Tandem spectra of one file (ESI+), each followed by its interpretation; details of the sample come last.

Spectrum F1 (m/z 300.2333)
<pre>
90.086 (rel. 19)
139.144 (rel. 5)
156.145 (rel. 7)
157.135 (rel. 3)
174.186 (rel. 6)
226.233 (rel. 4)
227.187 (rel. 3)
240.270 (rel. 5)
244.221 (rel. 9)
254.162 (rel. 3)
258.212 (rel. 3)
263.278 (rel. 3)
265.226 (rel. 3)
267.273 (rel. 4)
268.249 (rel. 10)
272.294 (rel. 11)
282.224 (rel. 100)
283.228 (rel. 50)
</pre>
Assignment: Best ion formula, uncertain: C18H31NNaO+. This ion alone may not settle the call. Estimated probability 0.80. Elutes at 1511 s.
Peak formulas, by exact mass: m/z 174.186 C10H24NO+ | m/z 282.224 C18H29NNa+

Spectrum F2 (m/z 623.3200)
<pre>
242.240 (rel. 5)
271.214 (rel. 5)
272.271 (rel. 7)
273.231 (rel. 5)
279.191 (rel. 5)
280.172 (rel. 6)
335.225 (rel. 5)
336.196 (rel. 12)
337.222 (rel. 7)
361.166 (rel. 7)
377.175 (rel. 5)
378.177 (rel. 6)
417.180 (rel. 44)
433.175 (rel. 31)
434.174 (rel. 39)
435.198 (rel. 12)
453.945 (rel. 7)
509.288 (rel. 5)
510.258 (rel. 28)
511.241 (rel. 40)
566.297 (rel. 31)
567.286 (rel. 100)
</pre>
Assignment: Ion C33H51O7P2+, likely [M+H]+ of C33H50O7P2; structure open. What was isolated is the M+2 isotope of that ion. Estimated probability 0.75. Elutes at 1513 s.

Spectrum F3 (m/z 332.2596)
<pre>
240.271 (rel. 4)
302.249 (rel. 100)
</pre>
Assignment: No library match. Candidate ion formulas, none certain: C21H34NO2+ (100% of fragment height). If right, neutral C21H33NO2, [M+H]+. Neutral losses: CH2O to 302.249. Elutes at 1518 s.

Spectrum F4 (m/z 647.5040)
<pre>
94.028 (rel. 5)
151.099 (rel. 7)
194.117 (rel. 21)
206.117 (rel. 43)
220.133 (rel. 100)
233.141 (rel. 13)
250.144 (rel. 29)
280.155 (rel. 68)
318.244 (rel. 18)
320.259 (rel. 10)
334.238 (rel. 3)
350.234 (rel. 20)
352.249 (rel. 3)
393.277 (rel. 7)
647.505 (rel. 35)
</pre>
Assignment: Ion C36H68N2NaO6+, likely [M+Na]+ of C36H68N2O6; structure open. Estimated probability 0.76. Elutes at 1519 s.
Peak formulas, by exact mass: m/z 94.028 C3H5NNaO+ | m/z 151.099 C6H15O4+ | m/z 194.117 C9H17NNaO2+ | m/z 233.141 C11H21O5+ | m/z 647.505 precursor

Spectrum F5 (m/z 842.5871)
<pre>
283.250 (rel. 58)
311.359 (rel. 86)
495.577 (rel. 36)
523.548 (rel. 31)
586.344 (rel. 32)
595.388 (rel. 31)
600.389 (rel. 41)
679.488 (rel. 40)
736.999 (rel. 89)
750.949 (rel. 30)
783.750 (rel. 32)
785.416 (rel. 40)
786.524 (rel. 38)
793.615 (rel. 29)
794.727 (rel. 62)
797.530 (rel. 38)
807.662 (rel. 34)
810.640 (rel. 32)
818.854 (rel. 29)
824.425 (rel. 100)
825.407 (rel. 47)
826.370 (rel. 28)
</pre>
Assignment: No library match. No formula scored well. Neutral losses: C2H7N to 797.530, C4H8 to 786.524. Elutes at 1521 s.

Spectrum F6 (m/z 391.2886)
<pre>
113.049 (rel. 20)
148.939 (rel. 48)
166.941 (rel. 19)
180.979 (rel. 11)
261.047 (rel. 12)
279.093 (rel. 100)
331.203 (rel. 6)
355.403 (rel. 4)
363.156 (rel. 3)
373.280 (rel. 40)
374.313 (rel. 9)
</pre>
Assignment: Best ion formula, uncertain: C24H39O4+. A better scan would help confirm this. Some main peaks are unassigned, so the spectrum may be mixed. Elutes at 1524 s.

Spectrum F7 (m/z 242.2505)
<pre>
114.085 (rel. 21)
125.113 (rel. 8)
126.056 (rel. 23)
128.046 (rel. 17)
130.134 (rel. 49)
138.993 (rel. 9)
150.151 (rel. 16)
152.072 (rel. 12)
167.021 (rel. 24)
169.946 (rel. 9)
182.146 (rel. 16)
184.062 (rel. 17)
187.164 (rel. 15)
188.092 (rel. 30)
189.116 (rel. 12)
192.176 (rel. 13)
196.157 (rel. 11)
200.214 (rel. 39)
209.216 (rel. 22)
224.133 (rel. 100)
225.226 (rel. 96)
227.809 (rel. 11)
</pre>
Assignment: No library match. No formula scored well. Neutral losses: NH3 to 225.226. Elutes at 1526 s.

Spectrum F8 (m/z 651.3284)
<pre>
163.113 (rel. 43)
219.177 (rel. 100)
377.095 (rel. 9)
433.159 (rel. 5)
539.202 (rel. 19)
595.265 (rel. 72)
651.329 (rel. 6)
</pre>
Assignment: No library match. Candidate ion formulas, none certain: C30H51O15+ (100% of fragment height). Neutral losses: C4H8 to 595.265. Elutes at 1529 s.

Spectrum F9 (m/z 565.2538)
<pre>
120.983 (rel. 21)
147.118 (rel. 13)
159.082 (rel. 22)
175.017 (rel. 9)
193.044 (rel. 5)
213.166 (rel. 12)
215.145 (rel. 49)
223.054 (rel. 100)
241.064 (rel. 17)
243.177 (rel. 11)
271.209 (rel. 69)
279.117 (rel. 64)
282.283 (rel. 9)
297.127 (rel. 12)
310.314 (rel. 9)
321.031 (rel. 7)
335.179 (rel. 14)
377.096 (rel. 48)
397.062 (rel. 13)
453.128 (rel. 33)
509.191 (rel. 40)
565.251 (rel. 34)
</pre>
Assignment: Best ion formula, uncertain: C29H43O7P2+. Estimated probability 0.58. Elutes at 1540 s.
Peak formulas, by exact mass: m/z 147.118 C11H15+ | m/z 159.082 C11H11O+ | m/z 175.017 C6H8O4P+ | m/z 213.166 C16H21+ | m/z 215.145 C15H19O+ | m/z 241.064 C11H14O4P+ | m/z 243.177 C17H23O+ | m/z 271.209 C19H27O+ | m/z 321.031 C11H15O7P2+ | m/z 377.096 C15H23O7P2+ | m/z 397.062 C17H19O7P2+ | m/z 453.128 C21H27O7P2+ | m/z 509.191 C25H35O7P2+ | m/z 565.251 precursor

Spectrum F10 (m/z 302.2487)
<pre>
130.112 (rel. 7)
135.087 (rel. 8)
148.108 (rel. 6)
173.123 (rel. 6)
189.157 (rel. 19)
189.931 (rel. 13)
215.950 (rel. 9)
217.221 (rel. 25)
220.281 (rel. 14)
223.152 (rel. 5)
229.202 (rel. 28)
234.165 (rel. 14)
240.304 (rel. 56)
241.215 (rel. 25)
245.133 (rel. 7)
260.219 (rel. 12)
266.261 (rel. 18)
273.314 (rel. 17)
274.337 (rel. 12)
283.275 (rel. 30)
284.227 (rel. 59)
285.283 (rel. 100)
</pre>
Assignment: Best ion formula, uncertain: C18H33NNaO+. This ion alone may not settle the call. Elutes at 1543 s.

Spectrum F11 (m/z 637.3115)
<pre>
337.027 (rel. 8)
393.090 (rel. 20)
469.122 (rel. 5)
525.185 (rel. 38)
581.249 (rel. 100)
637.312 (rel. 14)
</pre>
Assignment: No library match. Candidate ion formulas, none certain: C29H49O15+ (100% of fragment height). Neutral losses: C4H8 to 581.249. Elutes at 1546 s.

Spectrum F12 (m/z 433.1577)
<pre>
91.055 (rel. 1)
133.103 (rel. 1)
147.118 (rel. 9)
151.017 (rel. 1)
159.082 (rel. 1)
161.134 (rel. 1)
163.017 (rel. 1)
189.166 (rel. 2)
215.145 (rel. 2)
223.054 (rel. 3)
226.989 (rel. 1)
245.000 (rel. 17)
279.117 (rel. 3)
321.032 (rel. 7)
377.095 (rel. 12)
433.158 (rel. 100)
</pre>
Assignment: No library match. Candidate ion formulas, none certain: C20H25N4O5S+ (100% of fragment height). Neutral losses: C4H8 to 377.095. Elutes at 1553 s.

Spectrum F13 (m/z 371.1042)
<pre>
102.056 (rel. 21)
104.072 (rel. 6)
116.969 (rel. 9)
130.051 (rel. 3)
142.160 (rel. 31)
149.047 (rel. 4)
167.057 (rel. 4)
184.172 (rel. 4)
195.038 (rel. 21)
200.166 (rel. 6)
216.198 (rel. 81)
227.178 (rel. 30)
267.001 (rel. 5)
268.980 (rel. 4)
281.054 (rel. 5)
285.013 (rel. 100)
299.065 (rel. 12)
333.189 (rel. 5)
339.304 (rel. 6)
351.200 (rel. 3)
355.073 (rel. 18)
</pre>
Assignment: Reads as metal adduct ion. Estimated probability 0.94. Elutes at 1578 s.

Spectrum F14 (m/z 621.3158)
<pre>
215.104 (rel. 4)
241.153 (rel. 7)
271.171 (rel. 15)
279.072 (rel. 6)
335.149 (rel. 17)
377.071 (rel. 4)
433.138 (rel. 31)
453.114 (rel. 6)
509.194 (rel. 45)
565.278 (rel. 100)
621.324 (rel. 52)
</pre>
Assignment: Composition C33H51O7P2+; not identified further. A better scan would help confirm this. Elutes at 1581 s.

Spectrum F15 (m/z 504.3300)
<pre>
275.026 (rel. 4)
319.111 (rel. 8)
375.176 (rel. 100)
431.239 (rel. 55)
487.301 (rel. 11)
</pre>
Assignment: Best ion formula, uncertain: C29H47NO4P+. Estimated probability 0.59. Elutes at 1587 s.
Possible structures for C29H43O4P [M+NH4]+ (probability): CC(C)(C)c1cc2c(c(C(C)(C)C)c1)OP(=O)(O)Oc1c(cc(C(C)(C)C)cc1C(C)(C)C)C2 47% | not listed 53%
Peak formulas, by exact mass: m/z 319.111 C17H20O4P+ | m/z 375.176 C21H28O4P+ | m/z 431.239 C25H36O4P+ | m/z 487.301 C29H44O4P+

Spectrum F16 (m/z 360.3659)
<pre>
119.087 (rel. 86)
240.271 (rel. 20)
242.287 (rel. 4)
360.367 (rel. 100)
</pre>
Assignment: [M]+ of C25H46N; a weak lead is (4-ethylphenyl)methyl-dimethyl-tetradecylazanium, CCCCCCCCCCCCCC[N+](C)(C)Cc1ccc(CC)cc1 or something close to it. Likely class: Benzene and substituted derivatives. Estimated probability 0.52. Elutes at 1588 s.
Possible structures for C25H46N [M]+ (probability): (4-ethylphenyl)methyl-dimethyl-tetradecylazanium, CCCCCCCCCCCCCC[N+](C)(C)Cc1ccc(CC)cc1 37% | not listed 63%
Peak formulas, by exact mass: m/z 119.087 C9H11+ | m/z 240.271 C16H34N+ | m/z 242.287 C16H36N+ | m/z 360.367 precursor

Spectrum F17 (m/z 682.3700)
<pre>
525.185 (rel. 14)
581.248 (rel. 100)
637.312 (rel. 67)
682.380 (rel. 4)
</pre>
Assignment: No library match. Candidate ion formulas, none certain: C31H56NO15+ (84% of fragment height). Neutral losses: C2H7N to 637.312. Elutes at 1602 s.

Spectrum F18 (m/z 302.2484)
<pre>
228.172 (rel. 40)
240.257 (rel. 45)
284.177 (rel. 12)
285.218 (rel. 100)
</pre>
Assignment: Composition C18H33NNaO+; not identified further. This ion alone may not settle the call. Elutes at 1610 s.

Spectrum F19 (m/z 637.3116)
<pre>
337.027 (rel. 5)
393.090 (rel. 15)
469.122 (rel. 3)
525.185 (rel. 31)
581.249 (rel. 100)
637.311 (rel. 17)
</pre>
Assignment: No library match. Candidate ion formulas, none certain: C29H49O15+ (100% of fragment height). Neutral losses: C4H8 to 581.249. Elutes at 1610 s.

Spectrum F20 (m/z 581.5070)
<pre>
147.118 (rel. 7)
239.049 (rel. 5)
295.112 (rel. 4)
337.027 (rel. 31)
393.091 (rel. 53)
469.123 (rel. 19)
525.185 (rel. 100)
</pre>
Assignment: Best ion formula, uncertain: C36H66N2NaO2+. This ion alone may not settle the call. Some main peaks are unassigned, so the spectrum may be mixed. Elutes at 1624 s.

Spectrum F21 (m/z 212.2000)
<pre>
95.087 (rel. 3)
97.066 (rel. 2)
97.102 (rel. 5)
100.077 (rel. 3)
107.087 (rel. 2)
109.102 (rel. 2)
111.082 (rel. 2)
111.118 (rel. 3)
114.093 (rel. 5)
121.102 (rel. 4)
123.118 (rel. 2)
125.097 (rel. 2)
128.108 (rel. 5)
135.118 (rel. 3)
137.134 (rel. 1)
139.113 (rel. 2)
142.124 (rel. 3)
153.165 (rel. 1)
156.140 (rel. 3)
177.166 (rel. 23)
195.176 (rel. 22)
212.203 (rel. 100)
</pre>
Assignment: Ion C13H26NO+, likely [M+H]+ of C13H25NO; structure open. Estimated probability 0.86. Elutes at 1640 s.
Peak formulas, by exact mass: m/z 95.087 C7H11+ | m/z 97.066 C6H9O+ | m/z 97.102 C7H13+ | m/z 100.077 C5H10NO+ | m/z 107.087 C8H11+ | m/z 109.102 C8H13+ | m/z 111.082 C7H11O+ | m/z 111.118 C8H15+ | m/z 114.093 C6H12NO+ | m/z 123.118 C9H15+ | m/z 125.097 C8H13O+ | m/z 128.108 C7H14NO+ | m/z 135.118 C10H15+ | m/z 137.134 C10H17+ | m/z 139.113 C9H15O+ | m/z 142.124 C8H16NO+ | m/z 153.165 C11H21+ | m/z 156.140 C9H18NO+ | m/z 177.166 C13H21+ | m/z 195.176 C13H23O+ | m/z 212.203 precursor

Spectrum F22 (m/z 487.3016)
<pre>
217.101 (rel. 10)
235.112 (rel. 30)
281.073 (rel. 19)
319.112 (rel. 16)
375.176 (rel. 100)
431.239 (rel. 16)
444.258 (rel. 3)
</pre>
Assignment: Best ion formula, uncertain: C29H44O4P+. The call may need more than this one scan. Estimated probability 0.56. Elutes at 1655 s.
Possible structures for C29H43O4P [M+H]+ (probability): CC(C)(C)c1cc2c(c(C(C)(C)C)c1)OP(=O)(O)Oc1c(cc(C(C)(C)C)cc1C(C)(C)C)C2 24% | CC(C)(C)c1ccc2c(C(C)(C)C)c1Cc1c(C(C)(C)C)ccc(c1C(C)(C)C)OP(=O)(O)O2 3% | not listed 73%
Peak formulas, by exact mass: m/z 217.101 C10H18O3P+ | m/z 319.112 C17H20O4P+ | m/z 375.176 C21H28O4P+ | m/z 431.239 C25H36O4P+

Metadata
Organism or sample type: Mus musculus
Acquired on: LTQ Orbitrap Velos
Preparation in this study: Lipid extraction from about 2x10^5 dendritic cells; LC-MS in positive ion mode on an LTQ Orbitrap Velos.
Method: lipidomics, positive mode, LTQ Orbitrap Velos
Treatment: untreated
Material: dendritic cells
Time: 0 h
Title: Mouse dendritic cell lipidome response to wild-type West Nile virus (WNV-NY)
Keywords: omics, proteomics, West Nile virus
Accession: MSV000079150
